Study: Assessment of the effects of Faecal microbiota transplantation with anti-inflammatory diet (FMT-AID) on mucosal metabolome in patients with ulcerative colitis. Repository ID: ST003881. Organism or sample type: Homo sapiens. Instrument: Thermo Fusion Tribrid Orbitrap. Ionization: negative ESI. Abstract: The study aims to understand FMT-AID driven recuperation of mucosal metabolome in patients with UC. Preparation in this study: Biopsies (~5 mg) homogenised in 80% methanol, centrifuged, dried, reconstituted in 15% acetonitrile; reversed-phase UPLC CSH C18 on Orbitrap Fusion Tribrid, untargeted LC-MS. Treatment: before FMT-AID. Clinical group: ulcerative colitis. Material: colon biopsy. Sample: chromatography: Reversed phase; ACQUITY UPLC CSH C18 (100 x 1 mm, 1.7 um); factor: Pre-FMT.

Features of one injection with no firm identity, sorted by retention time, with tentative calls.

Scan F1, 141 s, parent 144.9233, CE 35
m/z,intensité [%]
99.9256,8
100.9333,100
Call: Likely inorganic or metal-containing ion. Confidence 0.80. The spectrum may be mixed.

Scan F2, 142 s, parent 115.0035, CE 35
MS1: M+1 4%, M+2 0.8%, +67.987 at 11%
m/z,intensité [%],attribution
71.0135,100,C3H3O2- (CO2 lost)
97.9310,14,
115.0033,8,C4H3O4- precursor
Call: Tentatively Fumaric acid, O=C(O)C=CC(=O)O (C4H4O4, [M-H]-). Confidence 0.67.
Chance of each structure for C4H4O4 [M-H]-: Fumaric acid, O=C(O)C=CC(=O)O (0.67) | other (0.33)

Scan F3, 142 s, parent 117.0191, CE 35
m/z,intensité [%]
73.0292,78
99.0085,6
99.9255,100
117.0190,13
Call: Ion formula C4H5O4-; adduct and structure open. The spectrum may be mixed.

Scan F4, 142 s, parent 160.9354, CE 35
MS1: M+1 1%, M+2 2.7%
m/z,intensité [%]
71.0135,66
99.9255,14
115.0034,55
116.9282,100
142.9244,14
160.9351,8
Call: Reads as iron adduct ion (FeCH3N3OS-). Confidence 0.95.

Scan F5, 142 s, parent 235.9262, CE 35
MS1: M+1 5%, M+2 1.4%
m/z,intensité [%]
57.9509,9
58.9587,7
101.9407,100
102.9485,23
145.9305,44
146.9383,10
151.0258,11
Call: Likely inorganic or metal-containing ion. Confidence 0.80.

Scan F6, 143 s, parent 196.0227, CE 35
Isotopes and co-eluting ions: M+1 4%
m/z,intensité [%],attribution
128.0350,100,C5H6NO3- (CHNaO2 lost)
Call: Best ion formula, uncertain: C6H7NNaO5-. Another ion of the same compound would help confirm this. Confidence 0.81.

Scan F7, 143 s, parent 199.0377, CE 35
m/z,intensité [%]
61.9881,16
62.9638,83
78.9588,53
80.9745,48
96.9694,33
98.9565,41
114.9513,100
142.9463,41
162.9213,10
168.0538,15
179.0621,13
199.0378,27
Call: Ion formula C5H12O6P-; adduct and structure open. The spectrum may be mixed.

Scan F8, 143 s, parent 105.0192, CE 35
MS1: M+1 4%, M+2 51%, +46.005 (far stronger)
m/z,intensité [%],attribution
59.0136,32,C2H3O2- (CH2O2 lost)
75.0085,58,C2H3O3- (CH2O lost)
82.0588,10,
105.0189,100,C3H5O4- precursor
Call: Best ion formula, uncertain: C3H5O4-. Confidence 0.71.

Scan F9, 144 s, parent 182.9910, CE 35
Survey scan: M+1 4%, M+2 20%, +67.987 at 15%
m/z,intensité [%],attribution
71.0136,88,C3H3O2-
114.9334,4,
115.0034,100,C4H3O4- (CHNaO2 lost)
Call: Tentatively Fumaric acid, O=C(O)C=CC(=O)O (C4H4O4, [M-H+HCOONa]-). Another ion of the same compound would help confirm this. Confidence 0.62.

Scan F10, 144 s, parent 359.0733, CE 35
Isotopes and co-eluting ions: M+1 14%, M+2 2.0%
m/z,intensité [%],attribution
71.0135,43,C3H3O2-
115.0033,100,C4H3O4-
Call: Best ion formula, uncertain: C13H15N2O10-. Confidence 0.60.

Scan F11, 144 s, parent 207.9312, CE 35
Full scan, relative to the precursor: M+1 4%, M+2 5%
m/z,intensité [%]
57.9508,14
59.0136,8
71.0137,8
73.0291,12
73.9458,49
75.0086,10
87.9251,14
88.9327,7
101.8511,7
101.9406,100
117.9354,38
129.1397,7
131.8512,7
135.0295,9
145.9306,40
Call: Likely inorganic or metal-containing ion. Confidence 0.80.

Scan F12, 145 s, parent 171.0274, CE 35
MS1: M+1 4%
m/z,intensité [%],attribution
59.0135,72,C2H3O2-
103.0397,100,C4H7O3- (CHNaO2 lost)
149.9620,4,
149.9697,5,
149.9785,7,
149.9872,6,
149.9956,6,
150.0038,5,
Call: Tentatively 3-hydroxybutyric acid, CC(O)CC(=O)O (C4H8O3, [M-H+HCOONa]-). Another ion of the same compound would help confirm this. Confidence 0.55.

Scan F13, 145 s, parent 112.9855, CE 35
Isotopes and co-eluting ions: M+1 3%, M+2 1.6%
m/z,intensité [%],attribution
68.9955,100,CF3- (CO2 lost)
69.0343,8,
84.9904,4,CF3O- (CO lost)
Call: [M-H]- of C2HF3O2, probably Trifluoroacetic acid, O=C(O)C(F)(F)F. Class: Carboxylic acids and derivatives. Confidence 0.81.
Chance of each structure for C2HF3O2 [M-H]-: Trifluoroacetic acid, O=C(O)C(F)(F)F (0.81) | other (0.19)

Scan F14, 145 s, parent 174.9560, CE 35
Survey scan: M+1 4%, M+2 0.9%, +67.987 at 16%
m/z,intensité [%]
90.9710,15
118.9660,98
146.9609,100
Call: Reads as calcium adduct ion (CaC3H3O6-). Confidence 0.89.

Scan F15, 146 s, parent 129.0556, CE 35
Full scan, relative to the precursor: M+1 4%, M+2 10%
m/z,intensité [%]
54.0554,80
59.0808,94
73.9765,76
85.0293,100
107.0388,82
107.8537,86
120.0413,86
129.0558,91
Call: Ion formula C6H9O3-; adduct and structure open. This scan alone may not settle the call. Much of the strong signal is not assigned to this ion.

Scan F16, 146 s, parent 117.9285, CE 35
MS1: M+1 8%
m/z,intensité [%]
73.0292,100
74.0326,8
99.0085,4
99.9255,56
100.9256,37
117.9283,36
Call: Likely inorganic or metal-containing ion. This scan alone may not settle the call. Confidence 0.78.

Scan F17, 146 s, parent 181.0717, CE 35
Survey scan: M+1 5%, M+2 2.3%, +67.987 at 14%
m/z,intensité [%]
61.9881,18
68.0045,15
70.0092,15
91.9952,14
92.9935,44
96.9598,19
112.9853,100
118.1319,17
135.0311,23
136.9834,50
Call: Best ion formula, uncertain: C6H13O6-. This scan alone may not settle the call. Much of the strong signal is not assigned to this ion.

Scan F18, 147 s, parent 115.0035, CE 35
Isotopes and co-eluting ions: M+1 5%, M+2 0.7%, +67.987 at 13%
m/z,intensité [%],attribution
59.0136,6,C2H3O2- (C2O2 lost)
71.0136,100,C3H3O2- (CO2 lost)
97.9310,25,
115.0035,14,C4H3O4- precursor
Call: Tentatively Fumaric acid, O=C(O)C=CC(=O)O (C4H4O4, [M-H]-). Confidence 0.67.
Chance of each structure for C4H4O4 [M-H]-: Fumaric acid, O=C(O)C=CC(=O)O (0.67) | other (0.33)

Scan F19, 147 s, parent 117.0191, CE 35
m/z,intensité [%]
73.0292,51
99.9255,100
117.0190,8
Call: Ion formula C4H5O4-; adduct and structure open. The spectrum may be mixed.
